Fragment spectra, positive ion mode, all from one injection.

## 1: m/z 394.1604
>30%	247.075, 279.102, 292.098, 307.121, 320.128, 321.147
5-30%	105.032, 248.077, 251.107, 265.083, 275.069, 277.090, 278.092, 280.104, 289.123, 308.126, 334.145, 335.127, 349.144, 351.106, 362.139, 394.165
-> Candidate ion formulas, none certain: C23H24NO5+, score 0.51. If C23H24NO5+: fragments: 362.139 C22H20NO4+, 349.144 C22H21O4+, 335.127 C21H19O4+, 334.145 C21H20NO3+, 321.147 C21H21O3+, 320.128 C20H18NO3+, 292.098 C18H14NO3+, 289.123 C20H17O2+, 279.102 C18H15O3+, 275.069 C18H11O3+, 265.083 C17H13O3+, 251.107 C17H15O2+, 247.075 C17H11O2+, 105.032 C7H5O+. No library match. tR 10.3 min.

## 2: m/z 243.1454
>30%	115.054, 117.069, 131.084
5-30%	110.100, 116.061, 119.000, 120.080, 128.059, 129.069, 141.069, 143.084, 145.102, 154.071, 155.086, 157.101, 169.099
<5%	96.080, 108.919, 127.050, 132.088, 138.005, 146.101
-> Candidate ion formulas, none certain: C15H19N2O+, score 0.12. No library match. tR 10.9 min.

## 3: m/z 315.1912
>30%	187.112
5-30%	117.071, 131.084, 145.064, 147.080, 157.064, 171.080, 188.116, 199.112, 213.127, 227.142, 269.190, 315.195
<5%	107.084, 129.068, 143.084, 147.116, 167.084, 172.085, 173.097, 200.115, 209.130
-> Tentatively CC(C)c1ccc2c(c1)C(=O)CC1C(C)(C(=O)O)CCCC21C (C20H26O3, [M+H]+). Likely class: Prenol lipids. tR 9.9 min.
Peak formulas, by exact mass: 117.071: C9H9+; 129.068: C10H9+; 131.084: C10H11+; 145.064: C10H9O+; 147.080: C10H11O+; 157.064: C11H9O+; 171.080: C12H11O+; 173.097: C12H13O+; 187.112: C13H15O+; 199.112: C14H15O+; 209.130: C16H17+; 213.127: C15H17O+; 227.142: C16H19O+ (loss of C4H8O2); 269.190: C19H25O+ (loss of CH2O2); 315.195: precursor
Structure candidates for C20H26O3 [M+H]+, most likely first: CC(C)c1ccc2c(c1)C(=O)CC1C(C)(C(=O)O)CCCC21C 66%; CC(C)c1ccc2c(c1)C(=O)CC1C(C)(C)CCCC21C(=O)O 6%; CC(C)c1ccc2c(c1)C(=O)CC1C(C)(OC=O)CCCC21C 5%; CC(C)c1ccc2c(c1)CC(=O)C1C(C)(C(=O)O)CCCC21C 4%; CC(C)c1ccc2c(c1)C(=O)CC1(C)C(C(=O)O)CCCC21C 4%; something else 15%

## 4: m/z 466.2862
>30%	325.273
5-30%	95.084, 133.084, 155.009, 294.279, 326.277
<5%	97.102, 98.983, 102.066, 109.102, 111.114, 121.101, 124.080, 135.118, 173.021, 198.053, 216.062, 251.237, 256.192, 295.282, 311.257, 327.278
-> Tentatively the lipid LPE 17:1 (C22H44NO7P, [M+H]+). tR 10.4 min.
Peak formulas, by exact mass: 95.084: C7H11+; 97.102: C7H13+; 155.009: C3H8O5P+; 294.279: C19H36NO+; 325.273: C20H37O3+

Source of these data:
Organism or sample type: Photorhabdus or Xenorhabdus
MS platform: impact
Study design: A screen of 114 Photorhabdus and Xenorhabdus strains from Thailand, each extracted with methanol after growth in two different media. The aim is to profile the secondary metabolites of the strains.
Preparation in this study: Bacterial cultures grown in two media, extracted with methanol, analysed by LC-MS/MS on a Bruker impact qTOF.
This injection: method: Bruker impact qTOF LC-MS/MS; material: bacterial culture extract; extract: methanol
Data set: PhotoXeno Thai screen
Keywords: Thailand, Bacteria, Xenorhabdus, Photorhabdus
